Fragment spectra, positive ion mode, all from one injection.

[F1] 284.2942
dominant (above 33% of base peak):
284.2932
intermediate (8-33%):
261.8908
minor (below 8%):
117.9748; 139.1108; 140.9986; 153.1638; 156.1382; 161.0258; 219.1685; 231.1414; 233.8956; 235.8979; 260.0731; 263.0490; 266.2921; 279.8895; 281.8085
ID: Composition C18H38NO+; not identified further. This scan alone may not settle the call. RT 8.4 min.

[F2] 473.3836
dominant (above 33% of base peak):
313.2733 [C19H37O3+ (loss of C8H16O3)]; 455.3742 [C27H51O5+ (loss of H2O)]
intermediate (8-33%):
95.0862 [C7H11+]; 96.0890; 108.0893; 143.1102; 217.1434 [C11H21O4+]; 218.1436; 239.2361 [C16H31O+]; 314.2805; 331.2880 [C19H39O4+ (loss of C8H14O2)]; 363.1685; 455.3251; 456.3761
minor (below 8%):
97.1006 [C7H13+]; 137.1340 [C10H17+]; 381.3625; 455.4912
ID: Best ion formula, uncertain: C27H53O6+. RT 7.8 min.

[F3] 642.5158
dominant (above 33% of base peak):
642.5149 [C33H72NO10+ precursor]
intermediate (8-33%):
117.0902 [C6H13O2+]; 133.0860 [C6H13O3+]; 177.1163; 625.4897 [C33H69O10+ (loss of NH3)]; 626.4910 [C32H68NO10+ (loss of CH4)]
minor (below 8%):
85.0900; 87.0433 [C4H7O2+]; 89.0585 [C4H9O2+]; 155.1789 [C11H23+]; 239.1499 [C10H23O6+]; 284.1869 [C15H26NO4+]; 299.2931 [C19H39O2+]; 415.2571 [C18H39O10+]; 454.3349 [C22H48NO8+ (loss of C11H24O2)]; 596.6366; 639.4591; 640.4508
ID: Best ion formula, uncertain: C33H72NO10+. RT 7.6 min.

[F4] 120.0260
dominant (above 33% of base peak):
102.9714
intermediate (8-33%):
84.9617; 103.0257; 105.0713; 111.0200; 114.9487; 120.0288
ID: Likely inorganic or metal-containing ion. RT 10.0 min.

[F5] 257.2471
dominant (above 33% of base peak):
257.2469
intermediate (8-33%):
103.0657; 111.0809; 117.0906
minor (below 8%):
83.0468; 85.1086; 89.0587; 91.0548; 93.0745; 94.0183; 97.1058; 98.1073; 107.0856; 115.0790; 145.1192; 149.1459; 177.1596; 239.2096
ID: Best ion formula, uncertain: C16H33O2+. RT 7.6 min.

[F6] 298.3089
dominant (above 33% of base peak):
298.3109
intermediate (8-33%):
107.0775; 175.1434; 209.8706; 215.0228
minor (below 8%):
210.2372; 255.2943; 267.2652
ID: Best ion formula, uncertain: C19H40NO+. RT 8.2 min.

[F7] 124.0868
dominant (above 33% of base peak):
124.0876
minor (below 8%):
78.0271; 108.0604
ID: Best ion formula, uncertain: C6H10N3+. This scan alone may not settle the call. RT 9.7 min.

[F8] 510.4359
dominant (above 33% of base peak):
493.4091 [C27H57O7+ (loss of NH3)]; 494.4118; 510.4361 [C27H60NO7+ precursor]
intermediate (8-33%):
133.0857; 177.1133; 283.1769 [C12H27O7+]
minor (below 8%):
127.1476 [C9H19+]; 221.1432; 284.1794; 299.2991; 343.3150; 427.3401; 428.3459; 449.3946; 494.3369; 495.4127
ID: [M+NH4]+ of C27H56O7; a weak lead is CCCCCCCCCCCCCCCOCCOCCOCCOCCOCCOCCO or something close to it. Likely class: Organooxygen compounds. RT 7.7 min.
Chance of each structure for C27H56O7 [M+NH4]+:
  CCCCCCCCCCCCCCCOCCOCCOCCOCCOCCOCCO, p=0.60
  other, p=0.40

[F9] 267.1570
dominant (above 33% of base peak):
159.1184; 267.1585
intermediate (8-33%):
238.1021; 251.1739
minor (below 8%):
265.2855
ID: Best ion formula, uncertain: C13H24NaO4+. This scan alone may not settle the call. RT 9.6 min.

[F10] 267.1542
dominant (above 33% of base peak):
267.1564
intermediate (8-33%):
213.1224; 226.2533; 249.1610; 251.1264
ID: Best ion formula, uncertain: C13H24NaO4+. This scan alone may not settle the call. RT 9.8 min.

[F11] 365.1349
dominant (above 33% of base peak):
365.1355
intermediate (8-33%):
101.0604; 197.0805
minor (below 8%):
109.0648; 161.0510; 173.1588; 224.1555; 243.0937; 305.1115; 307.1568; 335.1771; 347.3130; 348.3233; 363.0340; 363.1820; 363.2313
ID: Best ion formula, uncertain: C20H22NaO5+. Another ion of the same compound would help confirm this. RT 9.3 min.

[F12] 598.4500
dominant (above 33% of base peak):
115.1108 [C7H15O+]; 117.0905 [C6H13O2+]; 173.1528 [C10H21O2+]; 175.1337 [C9H19O3+]; 233.1723 [C12H25O4+]
intermediate (8-33%):
101.0979 [C6H13O+]; 115.0778; 116.1154; 174.1545; 176.1354; 177.1492 [C9H21O3+]; 231.1977; 281.1870 [C20H25O+]; 291.2114 [C22H27+]; 307.2433 [C23H31+]; 317.1714 [C19H25O4+]; 367.2876; 429.2891
ID: Ion C30H64NO10+, likely [M+NH4]+ of C30H60O10; structure open. This scan alone may not settle the call. RT 8.7 min.

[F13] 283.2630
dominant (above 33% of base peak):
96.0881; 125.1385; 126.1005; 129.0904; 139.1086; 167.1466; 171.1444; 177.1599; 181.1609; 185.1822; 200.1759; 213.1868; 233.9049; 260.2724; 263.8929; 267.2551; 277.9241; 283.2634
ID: Best ion formula, uncertain: C18H35O2+. Much of the strong signal is not assigned to this ion. RT 7.8 min.

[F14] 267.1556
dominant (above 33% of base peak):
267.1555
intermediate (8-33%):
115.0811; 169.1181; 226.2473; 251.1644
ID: Best ion formula, uncertain: C13H24NaO4+. This scan alone may not settle the call. RT 9.7 min.

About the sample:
Organism listed for the study: Homo sapiens
MS platform: maXis
Preparation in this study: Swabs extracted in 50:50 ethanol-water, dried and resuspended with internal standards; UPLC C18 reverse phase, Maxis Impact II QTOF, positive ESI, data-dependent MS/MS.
Material: shirt swab
Time: Week 11
Method: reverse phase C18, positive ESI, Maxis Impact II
Study: Lululemon clothes study
